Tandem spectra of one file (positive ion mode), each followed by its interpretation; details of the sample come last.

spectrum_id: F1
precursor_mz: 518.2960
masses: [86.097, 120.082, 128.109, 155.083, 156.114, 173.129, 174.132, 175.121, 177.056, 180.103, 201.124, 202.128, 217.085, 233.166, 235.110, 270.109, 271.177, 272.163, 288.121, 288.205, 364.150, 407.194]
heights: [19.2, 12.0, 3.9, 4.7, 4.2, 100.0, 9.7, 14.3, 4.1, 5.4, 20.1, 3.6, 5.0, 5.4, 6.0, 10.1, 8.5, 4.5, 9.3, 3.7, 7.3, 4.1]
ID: By mass alone: 120.082 C8H10N+, 86.097 C5H12N+. Often a marker: 86.097 (leucine or isoleucine immonium); isomers are possible. RT 3.9 min.

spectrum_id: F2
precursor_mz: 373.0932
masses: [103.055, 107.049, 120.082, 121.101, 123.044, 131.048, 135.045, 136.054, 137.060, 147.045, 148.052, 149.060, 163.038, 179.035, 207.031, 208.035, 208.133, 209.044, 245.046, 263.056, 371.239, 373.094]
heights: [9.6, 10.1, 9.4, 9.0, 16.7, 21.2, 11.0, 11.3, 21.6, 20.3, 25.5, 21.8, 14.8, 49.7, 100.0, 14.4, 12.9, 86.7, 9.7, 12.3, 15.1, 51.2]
ion: ["C8H7+", "C7H7O+", null, null, "C7H7O2+", null, "C8H7O2+", "C8H8O2+•", "C8H9O2+", "C9H7O2+", "C9H8O2+•", "C9H9O2+", null, "C9H7O4+", "C10H7O5+", null, null, "C10H9O5+", "C13H9O5+", "C13H11O6+", null, "precursor"]
ID: Tentatively COc1c2c(cc3ccc(=O)oc13)OC(c1ccc(O)c(O)c1)C(CO)O2 or a related isomer (C19H16O8, [M+H]+). Likely class: Coumarinolignans. (p = 0.52). RT 4.0 min.
Ranked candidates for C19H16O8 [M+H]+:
  COc1c2c(cc3ccc(=O)oc13)OC(c1ccc(O)c(O)c1)C(CO)O2 17%
  COc1cc2ccc(=O)oc2c2c1OC(c1ccc(O)c(O)c1)C(CO)O2 (in silico) 8%
  COc1cc2ccc(=O)oc2c2c1OC(CO)C(c1ccc(O)c(O)c1)O2 (in silico) 4%
  something else 71%

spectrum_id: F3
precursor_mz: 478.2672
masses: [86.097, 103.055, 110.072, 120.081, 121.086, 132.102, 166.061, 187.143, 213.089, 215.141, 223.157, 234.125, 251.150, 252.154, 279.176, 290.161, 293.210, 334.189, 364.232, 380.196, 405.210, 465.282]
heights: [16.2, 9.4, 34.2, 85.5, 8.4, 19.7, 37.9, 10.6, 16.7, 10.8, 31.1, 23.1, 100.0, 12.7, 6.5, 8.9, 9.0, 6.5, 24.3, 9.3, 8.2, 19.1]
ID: By mass alone: 120.081 C8H10N+, 103.055 C8H7+, 86.097 C5H12N+. Often a marker: 120.081 (phenylalanine immonium), 86.097 (leucine or isoleucine immonium); isomers are possible. RT 4.0 min.

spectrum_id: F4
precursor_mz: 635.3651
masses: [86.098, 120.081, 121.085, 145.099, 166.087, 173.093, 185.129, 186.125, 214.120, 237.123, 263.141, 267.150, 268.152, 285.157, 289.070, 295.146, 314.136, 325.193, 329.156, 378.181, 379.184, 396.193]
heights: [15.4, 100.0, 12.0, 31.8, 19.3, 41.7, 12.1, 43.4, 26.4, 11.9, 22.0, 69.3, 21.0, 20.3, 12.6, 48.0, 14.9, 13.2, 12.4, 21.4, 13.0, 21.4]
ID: By mass alone: 120.081 C8H10N+, 86.098 C5H12N+. Often a marker: 120.081 (phenylalanine immonium), 86.098 (leucine or isoleucine immonium); isomers are possible. RT 4.1 min.

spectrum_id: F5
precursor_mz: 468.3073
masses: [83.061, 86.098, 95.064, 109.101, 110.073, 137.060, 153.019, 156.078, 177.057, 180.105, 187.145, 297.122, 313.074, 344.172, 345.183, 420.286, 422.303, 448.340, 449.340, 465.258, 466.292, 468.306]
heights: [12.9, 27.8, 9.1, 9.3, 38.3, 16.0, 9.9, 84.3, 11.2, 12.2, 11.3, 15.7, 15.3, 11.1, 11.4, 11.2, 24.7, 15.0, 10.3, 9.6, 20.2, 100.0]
ion: ["C4H7N2+", "C5H12N+", null, "C8H13+", "C5H8N3+", "C8H9O2+", "C7H5O4+", "C6H10N3O2+", "C10H9O3+", null, "C9H19N2O2+", "C14H19NO6+•", null, null, null, "C23H38N3O4+", "C23H40N3O4+", null, null, null, null, "precursor"]
ID: Tentative composition C24H42N3O6+. (p = 0.78). RT 4.1 min.

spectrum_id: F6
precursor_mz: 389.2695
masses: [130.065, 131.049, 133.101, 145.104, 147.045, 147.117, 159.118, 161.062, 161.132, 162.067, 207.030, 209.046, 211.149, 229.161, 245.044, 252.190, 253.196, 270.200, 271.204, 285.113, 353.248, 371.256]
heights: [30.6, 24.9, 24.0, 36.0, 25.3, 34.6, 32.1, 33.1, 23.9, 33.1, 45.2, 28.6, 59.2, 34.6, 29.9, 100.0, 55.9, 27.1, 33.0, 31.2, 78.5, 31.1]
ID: Mass differences fit 2 H2O to 353.248. By mass alone: 159.118 C12H15+. RT 4.1 min.

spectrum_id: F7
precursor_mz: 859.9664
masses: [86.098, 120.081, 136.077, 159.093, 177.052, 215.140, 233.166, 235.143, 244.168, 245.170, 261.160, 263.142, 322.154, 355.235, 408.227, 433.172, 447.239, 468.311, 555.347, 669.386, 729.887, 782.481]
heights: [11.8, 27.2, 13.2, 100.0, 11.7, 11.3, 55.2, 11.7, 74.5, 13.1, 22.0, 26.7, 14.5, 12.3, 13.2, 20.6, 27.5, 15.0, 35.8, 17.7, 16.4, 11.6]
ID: By mass alone: 120.081 C8H10N+, 86.098 C5H12N+. Often a marker: 120.081 (phenylalanine immonium); isomers are possible. RT 4.2 min.

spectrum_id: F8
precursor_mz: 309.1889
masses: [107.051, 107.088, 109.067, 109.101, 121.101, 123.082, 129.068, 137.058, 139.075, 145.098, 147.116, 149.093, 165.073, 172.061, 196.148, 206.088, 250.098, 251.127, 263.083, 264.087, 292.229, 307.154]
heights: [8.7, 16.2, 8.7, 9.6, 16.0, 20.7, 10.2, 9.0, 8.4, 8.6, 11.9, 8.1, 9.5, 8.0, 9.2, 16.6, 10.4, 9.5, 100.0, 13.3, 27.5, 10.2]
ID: By mass alone: 121.101 C9H13+, 109.101 C8H13+, 107.051 C7H7O+. RT 4.2 min.

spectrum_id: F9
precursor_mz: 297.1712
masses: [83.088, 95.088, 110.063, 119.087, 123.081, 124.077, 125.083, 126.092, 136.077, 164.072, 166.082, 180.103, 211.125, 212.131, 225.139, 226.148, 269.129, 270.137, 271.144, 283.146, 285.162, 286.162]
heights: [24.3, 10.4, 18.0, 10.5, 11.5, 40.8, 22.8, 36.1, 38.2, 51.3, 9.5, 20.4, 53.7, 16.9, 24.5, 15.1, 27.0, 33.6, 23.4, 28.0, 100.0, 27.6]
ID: Tentative composition C16H25O5+. This scan alone may not settle the call. Some main peaks are unassigned, so the spectrum may be mixed. RT 4.3 min.

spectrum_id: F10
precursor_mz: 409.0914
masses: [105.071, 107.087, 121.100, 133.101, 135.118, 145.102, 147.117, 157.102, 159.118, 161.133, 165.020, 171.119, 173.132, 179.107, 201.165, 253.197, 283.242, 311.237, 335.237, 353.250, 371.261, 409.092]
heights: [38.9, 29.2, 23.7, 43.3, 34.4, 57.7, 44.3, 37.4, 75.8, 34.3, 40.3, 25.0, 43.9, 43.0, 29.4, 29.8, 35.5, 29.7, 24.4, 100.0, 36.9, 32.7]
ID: Ion formula C20H18NaO8+; adduct and structure open. Another ion of the same compound would help confirm this. RT 4.3 min.

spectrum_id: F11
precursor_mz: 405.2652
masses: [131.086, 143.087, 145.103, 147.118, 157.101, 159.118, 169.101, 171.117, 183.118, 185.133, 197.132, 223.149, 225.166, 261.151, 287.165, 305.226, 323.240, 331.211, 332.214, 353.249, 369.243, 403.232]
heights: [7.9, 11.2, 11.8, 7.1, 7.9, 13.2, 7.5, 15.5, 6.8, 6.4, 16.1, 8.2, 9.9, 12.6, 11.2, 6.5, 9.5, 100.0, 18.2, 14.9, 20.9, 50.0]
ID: Ion formula C24H37O5+; adduct and structure open. Some main peaks are unassigned, so the spectrum may be mixed. RT 4.4 min.

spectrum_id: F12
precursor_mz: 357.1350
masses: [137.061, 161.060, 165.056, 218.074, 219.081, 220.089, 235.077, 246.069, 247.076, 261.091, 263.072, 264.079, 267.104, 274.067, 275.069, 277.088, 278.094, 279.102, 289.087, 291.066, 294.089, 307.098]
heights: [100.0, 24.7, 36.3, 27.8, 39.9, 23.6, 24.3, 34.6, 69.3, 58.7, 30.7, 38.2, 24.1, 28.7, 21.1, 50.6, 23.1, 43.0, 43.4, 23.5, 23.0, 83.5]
ion: ["C8H9O2+", "C10H9O2+", "C9H9O3+", "C16H10O+•", "C16H11O+", "C16H12O+•", "C16H11O2+", "C17H10O2+•", "C17H11O2+", "C18H13O2+", "C17H11O3+", "C17H12O3+•", "C17H15O3+", null, null, "C18H13O3+", null, "C18H15O3+", "C19H13O3+", "C18H11O4+", "C18H14O4+•", "C19H15O4+"]
ID: Tentatively Balanophonin, COc1cc(C2Oc3c(OC)cc(C=CC=O)cc3C2CO)ccc1O or a related isomer (C20H20O6, [M+H]+). (p = 0.50). RT 4.4 min.
Ranked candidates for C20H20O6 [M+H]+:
  Balanophonin, COc1cc(C2Oc3c(OC)cc(C=CC=O)cc3C2CO)ccc1O 43%
  COc1cc2c(cc1O)-c1c(OC)cc(C=CC=O)cc1C(CO)C2O 4%
  something else 53%

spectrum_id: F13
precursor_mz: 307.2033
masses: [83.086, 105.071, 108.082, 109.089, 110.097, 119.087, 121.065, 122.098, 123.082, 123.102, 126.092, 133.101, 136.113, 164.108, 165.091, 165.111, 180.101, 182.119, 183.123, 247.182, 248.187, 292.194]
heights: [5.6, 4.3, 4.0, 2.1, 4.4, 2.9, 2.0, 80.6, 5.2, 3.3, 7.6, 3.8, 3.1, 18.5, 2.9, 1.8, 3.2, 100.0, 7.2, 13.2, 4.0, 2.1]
ion: ["C6H11+", "C8H9+", "C7H10N+", null, "C7H12N+", null, null, "C8H12N+", "C8H11O+", null, "C7H12NO+", null, null, "C10H14NO+", null, null, null, "C10H16NO2+", null, "C15H23N2O+", null, null]
ID: Tentative composition C17H27N2O3+. (p = 0.51). RT 4.5 min.

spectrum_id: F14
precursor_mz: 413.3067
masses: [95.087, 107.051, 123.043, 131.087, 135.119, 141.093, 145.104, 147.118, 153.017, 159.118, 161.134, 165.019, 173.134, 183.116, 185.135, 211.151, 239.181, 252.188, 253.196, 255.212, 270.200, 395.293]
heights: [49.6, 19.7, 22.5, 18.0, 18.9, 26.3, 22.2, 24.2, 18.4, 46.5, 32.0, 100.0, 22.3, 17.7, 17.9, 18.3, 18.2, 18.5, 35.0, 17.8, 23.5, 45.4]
ion: ["C7H11+", "C7H7O+", null, "C10H11+", "C10H15+", null, null, "C11H15+", null, "C12H15+", "C12H17+", null, "C13H17+", null, null, "C16H19+", "C18H23+", "C19H24+•", "C19H25+", "C19H27+", "C19H26O+•", null]
ID: Ion formula C27H41O3+; adduct and structure open. Likely class: Steroids and steroid derivatives. (p = 0.99). RT 4.6 min.

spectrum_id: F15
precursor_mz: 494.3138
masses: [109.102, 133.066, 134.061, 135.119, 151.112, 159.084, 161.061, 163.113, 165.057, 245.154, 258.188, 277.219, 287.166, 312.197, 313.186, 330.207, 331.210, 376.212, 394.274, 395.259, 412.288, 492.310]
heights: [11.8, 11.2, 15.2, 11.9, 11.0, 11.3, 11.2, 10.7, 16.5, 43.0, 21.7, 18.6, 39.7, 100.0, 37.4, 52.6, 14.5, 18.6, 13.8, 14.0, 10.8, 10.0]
ion: ["C8H13+", "C9H9O+", "C8H8NO+", "C10H15+", "C10H15O+", null, "C10H9O2+", "C11H15O+", "C12H7N+•", "C16H21O2+", "C17H24NO+", "C18H29O2+", "C18H23O3+", null, null, "C20H28NO3+", null, "C21H30NO5+", null, "C26H35O3+", "C26H38NO3+", null]
ID: Likely formula C27H43NO7 ([M+H]+, ion C27H44NO7+). This scan alone may not settle the call. (p = 0.80). RT 4.6 min.

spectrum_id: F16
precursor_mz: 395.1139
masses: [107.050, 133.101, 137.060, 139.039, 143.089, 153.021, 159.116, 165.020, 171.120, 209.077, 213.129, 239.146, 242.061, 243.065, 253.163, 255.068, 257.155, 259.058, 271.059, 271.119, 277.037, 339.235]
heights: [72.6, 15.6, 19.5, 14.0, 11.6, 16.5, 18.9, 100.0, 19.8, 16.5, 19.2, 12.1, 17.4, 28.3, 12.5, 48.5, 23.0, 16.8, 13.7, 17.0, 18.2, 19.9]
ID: Likely formula C22H18O7 ([M+H]+, ion C22H19O7+). RT 4.7 min.

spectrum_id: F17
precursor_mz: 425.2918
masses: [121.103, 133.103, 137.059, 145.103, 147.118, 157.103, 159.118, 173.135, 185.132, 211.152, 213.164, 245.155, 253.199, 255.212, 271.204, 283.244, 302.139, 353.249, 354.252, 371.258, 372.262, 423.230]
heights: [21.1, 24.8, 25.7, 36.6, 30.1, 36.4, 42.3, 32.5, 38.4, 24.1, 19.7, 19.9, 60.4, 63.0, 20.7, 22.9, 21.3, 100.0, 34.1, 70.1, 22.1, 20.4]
ion: ["C9H13+", null, null, "C11H13+", "C11H15+", "C12H13+", "C12H15+", null, "C14H17+", null, "C16H21+", null, null, null, null, "C21H31+", null, "C24H33O2+", null, "C24H35O3+", null, null]
ID: Likely formula C24H40O6 ([M+H]+, ion C24H41O6+). Likely class: Steroids and steroid derivatives. This scan alone may not settle the call. (p = 0.90). RT 4.7 min.
Ranked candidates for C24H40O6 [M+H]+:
  CC(CCC(=O)O)C1CCC2C3C(O)C(O)C4CC(O)CCC4(C)C3CC(O)C12C 15%
  CC(CCC(=O)O)C1(O)CCC2C3C(O)CC4CC(O)CCC4(C)C3CC(O)C21C 11%
  CC(CCC(=O)O)C1C(O)CC2C3C(O)CC4CC(O)CCC4(C)C3CC(O)C21C 7%
  1beta-Hydroxycholic acid, CC(CCC(=O)O)C1CCC2C3C(O)CC4CC(O)CC(O)C4(C)C3CC(O)C12C 7%
  something else 60%

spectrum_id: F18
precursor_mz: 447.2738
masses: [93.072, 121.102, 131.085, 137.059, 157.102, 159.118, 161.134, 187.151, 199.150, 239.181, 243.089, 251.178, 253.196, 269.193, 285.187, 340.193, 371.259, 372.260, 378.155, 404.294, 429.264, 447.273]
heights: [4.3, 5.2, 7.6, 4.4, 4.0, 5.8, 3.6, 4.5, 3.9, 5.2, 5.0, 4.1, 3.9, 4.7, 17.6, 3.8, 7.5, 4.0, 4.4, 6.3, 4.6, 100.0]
ion: [null, "C9H13+", "C10H11+", "C8H9O2+", "C12H13+", "C12H15+", "C12H17+", "C14H19+", "C15H19+", "C18H23+", "C11H15O6+", null, null, null, null, null, null, null, null, null, "C24H38NaO5+", "precursor"]
ID: Likely formula C24H40O6 ([M+Na]+, ion C24H40NaO6+). Likely class: Steroids and steroid derivatives. Another ion of the same compound would help confirm this. (p = 0.80). RT 4.7 min.

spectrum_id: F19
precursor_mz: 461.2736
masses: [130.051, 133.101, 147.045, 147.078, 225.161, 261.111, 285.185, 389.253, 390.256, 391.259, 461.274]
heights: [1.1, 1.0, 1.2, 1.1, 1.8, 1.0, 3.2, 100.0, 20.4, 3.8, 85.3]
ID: Likely formula C21H42O9 ([M+Na]+, ion C21H42NaO9+). (p = 0.78). RT 4.7 min.
Ranked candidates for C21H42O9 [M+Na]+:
  CC(O)COC(C)COC(C)COC(C)COC(C)COC(C)COCCC(=O)O 24%
  CC(O)COC(C)COC(C)COC(C)COC(C)COC(C)COC(C)C(=O)O (in silico) 11%
  something else 65%

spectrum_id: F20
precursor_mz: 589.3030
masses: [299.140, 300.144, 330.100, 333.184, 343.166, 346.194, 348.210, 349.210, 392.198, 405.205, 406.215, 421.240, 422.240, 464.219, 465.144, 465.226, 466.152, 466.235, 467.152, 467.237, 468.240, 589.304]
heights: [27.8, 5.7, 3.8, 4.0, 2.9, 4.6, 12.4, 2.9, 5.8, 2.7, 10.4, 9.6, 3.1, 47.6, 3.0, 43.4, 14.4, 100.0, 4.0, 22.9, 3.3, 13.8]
ion: ["C17H19N2O3+", null, null, null, null, "C22H24N3O+", "C22H26N3O+", null, "C23H26N3O3+", null, "C24H28N3O3+", null, null, "C26H30N3O5+", null, "C28H33O6+", null, "C26H32N3O5+", null, null, null, "precursor"]
ID: Likely formula C33H40N4O6 ([M+H]+, ion C33H41N4O6+). Likely class: Tetrapyrroles and derivatives. (p = 0.85). RT 4.8 min.
Ranked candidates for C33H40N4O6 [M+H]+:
  CC=C1C(=CC2=NC(=Cc3[nH]c(CC4NC(=O)C(CC)=C4C)c(C)c3CCC(=O)O)C(CCC(=O)O)=C2C)NC(=O)C1C (in silico) 13%
  something else 87%

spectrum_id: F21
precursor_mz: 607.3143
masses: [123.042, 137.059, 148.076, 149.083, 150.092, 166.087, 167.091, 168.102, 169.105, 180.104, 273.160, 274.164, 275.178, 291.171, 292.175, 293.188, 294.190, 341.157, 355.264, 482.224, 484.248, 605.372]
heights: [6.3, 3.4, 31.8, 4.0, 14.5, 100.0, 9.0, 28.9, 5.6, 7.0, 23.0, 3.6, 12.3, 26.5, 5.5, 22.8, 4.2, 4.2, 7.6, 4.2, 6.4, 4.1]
ion: ["C2H7N2O4+", null, "C9H10NO+", null, "C9H12NO+", "C9H12NO2+", null, "C9H14NO2+", null, "C10H14NO2+", "C16H21N2O2+", null, "C16H23N2O2+", "C16H23N2O3+", null, "C16H25N2O3+", null, "C24H21O2+", "C24H35O2+", null, null, null]
ID: Tentative composition C33H43N4O7+. (p = 0.88). RT 4.9 min.

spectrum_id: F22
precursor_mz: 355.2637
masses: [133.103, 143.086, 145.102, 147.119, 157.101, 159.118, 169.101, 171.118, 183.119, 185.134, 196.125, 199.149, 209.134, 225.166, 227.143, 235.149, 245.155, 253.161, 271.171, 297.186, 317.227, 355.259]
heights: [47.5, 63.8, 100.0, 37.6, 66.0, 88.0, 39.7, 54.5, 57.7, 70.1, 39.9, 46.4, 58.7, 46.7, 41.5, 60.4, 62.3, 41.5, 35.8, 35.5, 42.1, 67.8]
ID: Formula candidates: C24H35O2+ (95% of fragment height). Under C24H35O2+: fragments: 297.186 C20H25O2+, 271.171 C18H23O2+, 253.161 C18H21O+, 245.155 C16H21O2+, 227.143 C16H19O+, 225.166 C17H21+, 209.134 C16H17+, 199.149 C15H19+, 185.134 C14H17+, 183.119 C14H15+, 171.118 C13H15+, 169.101 C13H13+, 159.118 C12H15+, 157.101 C12H13+, 147.119 C11H15+, 145.102 C11H13+, 143.086 C11H11+, 133.103 C10H13+. RT 5.0 min.

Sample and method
Source: Mus musculus
Mass spectrometer: maXis
Preparation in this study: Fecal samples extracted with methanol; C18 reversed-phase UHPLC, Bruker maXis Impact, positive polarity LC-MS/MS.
Material: feces
Extract: methanol
Method: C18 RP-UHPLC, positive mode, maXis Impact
Project: SEED Mouse Fecal
Keywords: mouse, fecal, SEED
Accession: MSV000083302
